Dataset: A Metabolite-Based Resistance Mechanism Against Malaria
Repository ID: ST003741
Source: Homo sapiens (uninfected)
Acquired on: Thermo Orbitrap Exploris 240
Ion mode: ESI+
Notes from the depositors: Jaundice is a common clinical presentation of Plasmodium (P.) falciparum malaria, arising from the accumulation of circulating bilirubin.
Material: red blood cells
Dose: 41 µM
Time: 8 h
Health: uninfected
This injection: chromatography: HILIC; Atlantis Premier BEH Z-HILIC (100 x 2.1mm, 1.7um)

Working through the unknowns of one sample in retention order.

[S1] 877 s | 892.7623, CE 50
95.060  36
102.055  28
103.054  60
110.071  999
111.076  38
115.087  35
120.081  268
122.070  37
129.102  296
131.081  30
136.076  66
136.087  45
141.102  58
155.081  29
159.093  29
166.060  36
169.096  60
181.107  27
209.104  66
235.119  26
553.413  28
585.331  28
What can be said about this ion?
Small ions: 141.102 C7H13N2O+, 136.076 C8H10NO+, 129.102 C6H13N2O+, 120.081 C8H10N+, 110.071 C5H8N3+, 103.054 C8H7+. The spectrum may be mixed.

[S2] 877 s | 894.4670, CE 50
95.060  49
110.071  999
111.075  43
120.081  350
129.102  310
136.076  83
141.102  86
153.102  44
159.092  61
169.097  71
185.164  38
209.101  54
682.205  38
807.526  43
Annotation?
Small ions: 169.097 C8H13N2O2+, 159.092 C10H11N2+, 141.102 C7H13N2O+, 136.076 C8H10NO+, 129.102 C6H13N2O+, 120.081 C8H10N+, 110.071 C5H8N3+. The spectrum may be mixed.

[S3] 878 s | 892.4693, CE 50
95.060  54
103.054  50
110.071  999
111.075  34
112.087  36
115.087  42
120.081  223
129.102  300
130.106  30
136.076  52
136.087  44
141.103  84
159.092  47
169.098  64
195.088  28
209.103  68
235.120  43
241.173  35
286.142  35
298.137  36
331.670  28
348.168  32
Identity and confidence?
Small ions: 141.103 C7H13N2O+, 136.076 C8H10NO+, 129.102 C6H13N2O+, 120.081 C8H10N+, 110.071 C5H8N3+, 95.060 C5H7N2+. The spectrum may be mixed.

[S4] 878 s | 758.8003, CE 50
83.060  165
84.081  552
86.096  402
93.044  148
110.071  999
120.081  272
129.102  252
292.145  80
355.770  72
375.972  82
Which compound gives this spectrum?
Small ions: 129.102 C6H13N2O+, 120.081 C8H10N+, 110.071 C5H8N3+, 93.044 C5H5N2+, 86.096 C5H12N+, 84.081 C5H10N+, 83.060 C4H7N2+. The spectrum may be mixed.

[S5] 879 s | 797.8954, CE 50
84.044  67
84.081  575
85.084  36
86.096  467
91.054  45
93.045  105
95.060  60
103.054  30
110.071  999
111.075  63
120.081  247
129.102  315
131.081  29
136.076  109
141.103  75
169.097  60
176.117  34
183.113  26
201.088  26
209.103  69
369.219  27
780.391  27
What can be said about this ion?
Small ions: 169.097 C8H13N2O2+, 141.103 C7H13N2O+, 136.076 C8H10NO+, 129.102 C6H13N2O+, 120.081 C8H10N+, 110.071 C5H8N3+, 95.060 C5H7N2+, 93.045 C5H5N2+, 86.096 C5H12N+, 84.081 C5H10N+, 84.044 C4H6NO+. The spectrum may be mixed.

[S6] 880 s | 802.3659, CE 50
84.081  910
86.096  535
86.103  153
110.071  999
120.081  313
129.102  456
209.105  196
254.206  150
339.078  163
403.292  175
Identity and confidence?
Small ions: 129.102 C6H13N2O+, 120.081 C8H10N+, 110.071 C5H8N3+, 86.096 C5H12N+, 84.081 C5H10N+. The spectrum may be mixed.

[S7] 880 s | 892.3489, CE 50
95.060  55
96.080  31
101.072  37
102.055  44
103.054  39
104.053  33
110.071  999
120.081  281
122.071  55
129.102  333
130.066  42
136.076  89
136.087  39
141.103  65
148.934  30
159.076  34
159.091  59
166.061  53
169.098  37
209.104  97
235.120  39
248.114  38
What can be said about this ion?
Small ions: 159.091 C10H11N2+, 136.076 C8H10NO+, 129.102 C6H13N2O+, 122.071 C6H8N3+, 120.081 C8H10N+, 110.071 C5H8N3+, 95.060 C5H7N2+. The spectrum may be mixed.

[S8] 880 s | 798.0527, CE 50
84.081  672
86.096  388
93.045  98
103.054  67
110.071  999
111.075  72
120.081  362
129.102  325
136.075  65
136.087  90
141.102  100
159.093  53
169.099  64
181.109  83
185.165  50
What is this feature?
Small ions: 141.102 C7H13N2O+, 136.087 C7H10N3+, 129.102 C6H13N2O+, 120.081 C8H10N+, 110.071 C5H8N3+, 103.054 C8H7+, 93.045 C5H5N2+, 86.096 C5H12N+, 84.081 C5H10N+. The spectrum may be mixed.

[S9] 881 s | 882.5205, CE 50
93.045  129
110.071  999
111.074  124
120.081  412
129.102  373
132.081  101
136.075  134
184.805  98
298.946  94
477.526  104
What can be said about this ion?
Small ions: 136.075 C8H10NO+, 129.102 C6H13N2O+, 120.081 C8H10N+, 110.071 C5H8N3+, 93.045 C5H5N2+. The spectrum may be mixed.

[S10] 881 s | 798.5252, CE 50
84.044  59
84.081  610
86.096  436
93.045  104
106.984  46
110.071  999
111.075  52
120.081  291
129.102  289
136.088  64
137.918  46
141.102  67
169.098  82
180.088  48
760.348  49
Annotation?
Small ions: 141.102 C7H13N2O+, 129.102 C6H13N2O+, 120.081 C8H10N+, 110.071 C5H8N3+, 93.045 C5H5N2+, 86.096 C5H12N+, 84.081 C5H10N+, 84.044 C4H6NO+.

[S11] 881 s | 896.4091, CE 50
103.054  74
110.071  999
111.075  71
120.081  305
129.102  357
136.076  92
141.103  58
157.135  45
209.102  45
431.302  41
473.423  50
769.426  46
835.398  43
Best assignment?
Small ions: 136.076 C8H10NO+, 129.102 C6H13N2O+, 120.081 C8H10N+, 110.071 C5H8N3+, 103.054 C8H7+. The spectrum may be mixed.

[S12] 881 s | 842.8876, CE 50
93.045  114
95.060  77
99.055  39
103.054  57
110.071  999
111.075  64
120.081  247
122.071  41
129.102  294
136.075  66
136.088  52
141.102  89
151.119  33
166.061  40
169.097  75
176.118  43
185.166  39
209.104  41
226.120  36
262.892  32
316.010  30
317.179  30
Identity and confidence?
Small ions: 169.097 C8H13N2O2+, 141.102 C7H13N2O+, 136.075 C8H10NO+, 129.102 C6H13N2O+, 120.081 C8H10N+, 110.071 C5H8N3+, 103.054 C8H7+, 95.060 C5H7N2+, 93.045 C5H5N2+. The spectrum may be mixed.

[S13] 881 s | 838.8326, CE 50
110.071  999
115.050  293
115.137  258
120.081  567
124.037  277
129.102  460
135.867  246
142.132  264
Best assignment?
Small ions: 129.102 C6H13N2O+, 120.081 C8H10N+, 115.050 C4H7N2O2+, 110.071 C5H8N3+. The spectrum may be mixed.

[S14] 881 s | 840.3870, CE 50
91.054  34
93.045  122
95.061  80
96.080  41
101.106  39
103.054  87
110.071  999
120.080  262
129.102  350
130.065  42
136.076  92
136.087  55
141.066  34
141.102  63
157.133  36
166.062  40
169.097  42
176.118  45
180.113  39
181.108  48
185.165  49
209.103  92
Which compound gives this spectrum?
Small ions: 141.102 C7H13N2O+, 136.076 C8H10NO+, 129.102 C6H13N2O+, 120.080 C8H10N+, 110.071 C5H8N3+, 103.054 C8H7+, 95.061 C5H7N2+, 93.045 C5H5N2+. The spectrum may be mixed.

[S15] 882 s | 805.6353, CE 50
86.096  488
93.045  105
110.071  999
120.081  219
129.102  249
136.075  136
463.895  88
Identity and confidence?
Small ions: 136.075 C8H10NO+, 129.102 C6H13N2O+, 120.081 C8H10N+, 110.071 C5H8N3+, 93.045 C5H5N2+, 86.096 C5H12N+. The spectrum may be mixed.

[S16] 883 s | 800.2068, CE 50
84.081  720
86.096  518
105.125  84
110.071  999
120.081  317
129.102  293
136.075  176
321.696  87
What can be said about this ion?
Small ions: 136.075 C8H10NO+, 129.102 C6H13N2O+, 110.071 C5H8N3+, 86.096 C5H12N+, 84.081 C5H10N+. The spectrum may be mixed.

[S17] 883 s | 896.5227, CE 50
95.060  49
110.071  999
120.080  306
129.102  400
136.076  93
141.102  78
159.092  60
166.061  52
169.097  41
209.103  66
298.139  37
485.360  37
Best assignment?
Small ions: 159.092 C10H11N2+, 141.102 C7H13N2O+, 136.076 C8H10NO+, 129.102 C6H13N2O+, 120.080 C8H10N+, 110.071 C5H8N3+. The spectrum may be mixed.

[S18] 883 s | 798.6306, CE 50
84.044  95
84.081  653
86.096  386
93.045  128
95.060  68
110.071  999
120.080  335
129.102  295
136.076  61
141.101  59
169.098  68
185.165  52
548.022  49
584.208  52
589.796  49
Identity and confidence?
Small ions: 136.076 C8H10NO+, 129.102 C6H13N2O+, 120.080 C8H10N+, 110.071 C5H8N3+, 95.060 C5H7N2+, 93.045 C5H5N2+, 86.096 C5H12N+, 84.081 C5H10N+, 84.044 C4H6NO+.

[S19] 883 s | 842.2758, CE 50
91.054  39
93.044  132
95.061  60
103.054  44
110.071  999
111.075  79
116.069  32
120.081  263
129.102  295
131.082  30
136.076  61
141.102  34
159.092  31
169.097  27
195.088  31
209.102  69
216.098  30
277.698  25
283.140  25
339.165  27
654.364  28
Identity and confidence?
Small ions: 136.076 C8H10NO+, 129.102 C6H13N2O+, 120.081 C8H10N+, 110.071 C5H8N3+, 95.061 C5H7N2+, 93.044 C5H5N2+. The spectrum may be mixed.

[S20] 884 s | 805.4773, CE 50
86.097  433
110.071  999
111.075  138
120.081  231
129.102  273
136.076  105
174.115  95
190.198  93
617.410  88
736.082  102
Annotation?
Small ions: 136.076 C8H10NO+, 129.102 C6H13N2O+, 120.081 C8H10N+, 110.071 C5H8N3+, 86.097 C5H12N+.

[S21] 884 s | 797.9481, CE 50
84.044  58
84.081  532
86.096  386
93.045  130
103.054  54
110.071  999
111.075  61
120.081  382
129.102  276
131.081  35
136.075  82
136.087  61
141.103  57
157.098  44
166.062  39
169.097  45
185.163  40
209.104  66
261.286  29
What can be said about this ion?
Small ions: 136.087 C7H10N3+, 136.075 C8H10NO+, 129.102 C6H13N2O+, 120.081 C8H10N+, 110.071 C5H8N3+, 103.054 C8H7+, 93.045 C5H5N2+, 86.096 C5H12N+, 84.081 C5H10N+, 84.044 C4H6NO+. The spectrum may be mixed.

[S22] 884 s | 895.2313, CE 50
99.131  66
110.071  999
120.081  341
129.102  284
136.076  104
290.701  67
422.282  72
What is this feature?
Small ions: 136.076 C8H10NO+, 129.102 C6H13N2O+, 110.071 C5H8N3+. The spectrum may be mixed.
